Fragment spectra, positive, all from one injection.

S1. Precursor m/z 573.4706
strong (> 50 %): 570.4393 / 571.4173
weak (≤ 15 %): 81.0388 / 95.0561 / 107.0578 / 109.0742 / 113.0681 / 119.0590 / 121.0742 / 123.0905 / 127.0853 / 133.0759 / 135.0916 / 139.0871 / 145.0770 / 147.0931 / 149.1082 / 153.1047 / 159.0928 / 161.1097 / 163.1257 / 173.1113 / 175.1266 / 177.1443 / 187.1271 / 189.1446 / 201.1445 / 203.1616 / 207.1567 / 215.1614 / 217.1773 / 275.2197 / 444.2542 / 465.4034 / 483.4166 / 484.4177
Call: Small ions: 135.0916 C8H11N2+, 133.0759 C8H9N2+. No formula scored well. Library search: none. Observed at 3.5 min.

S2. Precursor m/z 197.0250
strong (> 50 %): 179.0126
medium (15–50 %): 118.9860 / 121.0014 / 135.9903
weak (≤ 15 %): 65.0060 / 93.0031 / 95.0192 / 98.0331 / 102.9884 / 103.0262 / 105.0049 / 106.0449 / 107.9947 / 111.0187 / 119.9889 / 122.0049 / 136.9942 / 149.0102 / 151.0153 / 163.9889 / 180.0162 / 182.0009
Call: Probably not a sample metabolite as such: calcium adduct ion, CaC5H14O3Cl+. (p = 0.52). Observed at 2.1 min.

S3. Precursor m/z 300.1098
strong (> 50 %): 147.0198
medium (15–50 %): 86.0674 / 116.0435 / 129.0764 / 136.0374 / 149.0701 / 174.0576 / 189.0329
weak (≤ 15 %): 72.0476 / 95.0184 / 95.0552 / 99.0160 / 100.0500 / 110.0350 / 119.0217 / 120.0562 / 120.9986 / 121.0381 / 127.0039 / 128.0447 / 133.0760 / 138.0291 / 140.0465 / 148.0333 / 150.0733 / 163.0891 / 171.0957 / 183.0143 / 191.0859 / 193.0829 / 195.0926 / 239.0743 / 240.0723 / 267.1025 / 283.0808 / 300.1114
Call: Small ions: 138.0291 C5H4N3O2+, 133.0760 C8H9N2+, 100.0500 C3H6N3O+. Ranked ion formulas (unconfirmed): C14H14N5O3+, score 0.46. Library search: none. Observed at 2.9 min.

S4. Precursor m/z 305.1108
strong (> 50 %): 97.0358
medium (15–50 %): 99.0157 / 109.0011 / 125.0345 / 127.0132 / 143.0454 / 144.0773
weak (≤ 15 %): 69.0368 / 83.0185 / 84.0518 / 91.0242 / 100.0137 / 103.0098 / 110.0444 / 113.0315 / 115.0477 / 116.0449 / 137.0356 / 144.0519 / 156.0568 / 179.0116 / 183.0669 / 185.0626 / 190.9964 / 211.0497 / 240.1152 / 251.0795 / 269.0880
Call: Precursor loses 2 H2O to 269.0880. Small ions: 143.0454 C5H7N2O3+, 125.0345 C5H5N2O2+. No formula scored well. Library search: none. Observed at 2.1 min.

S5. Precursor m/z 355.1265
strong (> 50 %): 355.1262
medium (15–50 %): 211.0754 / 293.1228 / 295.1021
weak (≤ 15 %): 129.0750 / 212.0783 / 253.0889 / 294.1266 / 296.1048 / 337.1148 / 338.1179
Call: Precursor loses H2O to 337.1148. Ranked ion formulas (unconfirmed): C16H24N2O3PS+, score 0.08. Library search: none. Observed at 2.4 min.

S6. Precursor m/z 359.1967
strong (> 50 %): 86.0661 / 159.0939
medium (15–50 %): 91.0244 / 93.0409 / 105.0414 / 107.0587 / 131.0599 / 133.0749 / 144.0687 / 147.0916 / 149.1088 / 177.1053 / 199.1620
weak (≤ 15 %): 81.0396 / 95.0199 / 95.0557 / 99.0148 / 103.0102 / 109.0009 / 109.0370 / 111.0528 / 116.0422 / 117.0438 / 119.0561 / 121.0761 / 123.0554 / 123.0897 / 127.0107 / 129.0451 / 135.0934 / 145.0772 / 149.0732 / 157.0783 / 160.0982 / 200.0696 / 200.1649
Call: Small ions: 147.0916 C9H11N2+, 131.0599 C8H7N2+, 129.0451 C8H5N2+, 123.0554 C6H7N2O+, 121.0761 C7H9N2+. No formula scored well. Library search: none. Observed at 3.1 min.

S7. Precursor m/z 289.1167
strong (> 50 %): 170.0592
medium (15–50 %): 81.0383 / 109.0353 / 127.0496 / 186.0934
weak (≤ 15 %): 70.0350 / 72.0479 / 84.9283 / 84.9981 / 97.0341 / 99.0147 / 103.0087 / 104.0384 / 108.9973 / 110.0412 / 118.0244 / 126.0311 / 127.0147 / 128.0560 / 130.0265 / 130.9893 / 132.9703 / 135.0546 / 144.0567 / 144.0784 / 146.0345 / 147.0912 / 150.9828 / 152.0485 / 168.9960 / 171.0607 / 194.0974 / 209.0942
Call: Small ions: 147.0912 C9H11N2+, 127.0496 C5H7N2O2+. No formula scored well. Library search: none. Observed at 1.7 min.

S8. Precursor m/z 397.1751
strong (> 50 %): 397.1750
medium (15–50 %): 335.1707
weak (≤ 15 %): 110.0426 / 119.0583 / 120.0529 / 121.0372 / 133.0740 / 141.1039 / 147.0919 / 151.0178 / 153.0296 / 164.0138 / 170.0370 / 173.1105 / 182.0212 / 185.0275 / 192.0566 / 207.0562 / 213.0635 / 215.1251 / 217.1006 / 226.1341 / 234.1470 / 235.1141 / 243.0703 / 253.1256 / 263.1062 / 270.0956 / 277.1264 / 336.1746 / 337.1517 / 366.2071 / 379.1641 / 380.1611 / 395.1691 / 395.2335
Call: Precursor loses H2O to 379.1641, C2H4O2 to 337.1517. Small ions: 147.0919 C9H11N2+. No formula scored well. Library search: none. Observed at 3.1 min.

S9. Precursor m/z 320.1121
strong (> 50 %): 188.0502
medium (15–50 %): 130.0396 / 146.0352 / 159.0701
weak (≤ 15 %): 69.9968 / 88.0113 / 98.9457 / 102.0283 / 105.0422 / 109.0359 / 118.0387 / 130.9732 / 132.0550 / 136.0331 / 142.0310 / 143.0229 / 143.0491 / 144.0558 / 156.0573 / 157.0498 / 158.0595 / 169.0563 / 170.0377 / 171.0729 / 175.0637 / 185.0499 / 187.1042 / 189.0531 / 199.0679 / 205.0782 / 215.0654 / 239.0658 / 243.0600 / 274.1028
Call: Small ions: 132.0550 C7H6N3+, 130.0396 C7H4N3+. No formula scored well. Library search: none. Observed at 2.0 min.

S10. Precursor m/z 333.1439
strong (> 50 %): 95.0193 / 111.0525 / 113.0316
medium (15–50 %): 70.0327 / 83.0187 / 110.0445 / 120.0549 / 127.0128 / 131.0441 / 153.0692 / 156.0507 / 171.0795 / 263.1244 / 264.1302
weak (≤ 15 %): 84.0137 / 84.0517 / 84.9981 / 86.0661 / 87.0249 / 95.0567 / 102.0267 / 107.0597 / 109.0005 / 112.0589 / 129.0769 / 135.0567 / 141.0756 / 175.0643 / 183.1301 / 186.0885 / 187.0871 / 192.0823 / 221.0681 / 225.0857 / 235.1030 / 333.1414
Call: Small ions: 120.0549 C6H6N3+, 107.0597 C6H7N2+. No formula scored well. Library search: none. Observed at 2.5 min.

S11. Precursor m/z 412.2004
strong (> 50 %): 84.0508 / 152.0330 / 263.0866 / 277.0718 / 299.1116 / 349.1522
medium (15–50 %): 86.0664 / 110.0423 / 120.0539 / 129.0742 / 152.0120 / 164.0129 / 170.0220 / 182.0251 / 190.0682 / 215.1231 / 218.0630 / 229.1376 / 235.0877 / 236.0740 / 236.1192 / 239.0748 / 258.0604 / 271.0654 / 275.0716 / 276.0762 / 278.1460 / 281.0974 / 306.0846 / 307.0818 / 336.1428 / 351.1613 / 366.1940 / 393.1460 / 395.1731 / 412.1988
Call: Precursor loses NH3 to 395.1731, CH2O2 to 366.1940. No formula scored well. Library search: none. Observed at 2.8 min.

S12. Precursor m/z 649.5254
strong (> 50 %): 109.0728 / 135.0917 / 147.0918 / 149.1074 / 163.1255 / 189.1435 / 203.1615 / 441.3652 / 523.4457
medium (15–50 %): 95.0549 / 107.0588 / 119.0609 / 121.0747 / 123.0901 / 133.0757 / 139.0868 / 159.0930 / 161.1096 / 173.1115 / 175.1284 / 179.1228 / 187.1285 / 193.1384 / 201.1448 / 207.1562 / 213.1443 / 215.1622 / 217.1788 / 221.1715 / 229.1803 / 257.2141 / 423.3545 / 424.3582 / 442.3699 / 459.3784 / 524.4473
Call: Small ions: 149.1074 C9H13N2+, 147.0918 C9H11N2+, 139.0868 C7H11N2O+, 135.0917 C8H11N2+, 133.0757 C8H9N2+, 119.0609 C7H7N2+. No formula scored well. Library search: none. Observed at 3.5 min.

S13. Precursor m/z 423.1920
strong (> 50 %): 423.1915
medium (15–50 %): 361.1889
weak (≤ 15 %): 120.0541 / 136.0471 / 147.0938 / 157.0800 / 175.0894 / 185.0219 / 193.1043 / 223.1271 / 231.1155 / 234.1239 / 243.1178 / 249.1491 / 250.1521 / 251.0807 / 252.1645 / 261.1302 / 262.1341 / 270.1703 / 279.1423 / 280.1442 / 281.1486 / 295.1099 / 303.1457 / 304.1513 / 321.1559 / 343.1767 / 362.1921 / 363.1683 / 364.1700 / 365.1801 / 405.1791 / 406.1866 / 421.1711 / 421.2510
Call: Tentative composition C24H27N2O5+. This scan alone may not settle the call. Observed at 3.3 min.

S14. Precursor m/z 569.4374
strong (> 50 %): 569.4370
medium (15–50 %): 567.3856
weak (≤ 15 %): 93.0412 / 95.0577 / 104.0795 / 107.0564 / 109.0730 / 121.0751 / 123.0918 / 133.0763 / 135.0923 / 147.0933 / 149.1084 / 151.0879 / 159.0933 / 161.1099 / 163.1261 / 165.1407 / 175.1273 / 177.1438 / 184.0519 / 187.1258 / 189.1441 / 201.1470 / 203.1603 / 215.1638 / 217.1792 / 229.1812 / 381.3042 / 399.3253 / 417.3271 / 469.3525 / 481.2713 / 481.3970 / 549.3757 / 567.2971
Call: Small ions: 133.0763 C8H9N2+, 123.0918 C7H11N2+. No formula scored well. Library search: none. Observed at 3.5 min.

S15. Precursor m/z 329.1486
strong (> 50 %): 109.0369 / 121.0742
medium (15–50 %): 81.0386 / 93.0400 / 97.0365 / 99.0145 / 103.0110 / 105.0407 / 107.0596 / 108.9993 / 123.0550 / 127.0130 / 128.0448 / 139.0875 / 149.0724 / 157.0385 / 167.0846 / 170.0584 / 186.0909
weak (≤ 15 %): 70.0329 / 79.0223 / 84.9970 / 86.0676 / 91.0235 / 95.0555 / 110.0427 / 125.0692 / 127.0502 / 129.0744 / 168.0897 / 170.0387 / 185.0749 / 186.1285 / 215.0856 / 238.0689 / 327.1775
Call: Small ions: 139.0875 C7H11N2O+, 127.0502 C5H7N2O2+, 107.0596 C6H7N2+. No formula scored well. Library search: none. Observed at 2.9 min.

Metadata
Organism or sample type: Gymnopilus ventricosus
Instrument: impact HD
Run details: material: mushroom fruiting body tissue; extract: methanol; setting: wild collected, mushroom festival, rural
Data set: Mount Pisgah Mushrooms 2019 Samples
Tags: Mushrooms, Mount Pisgah
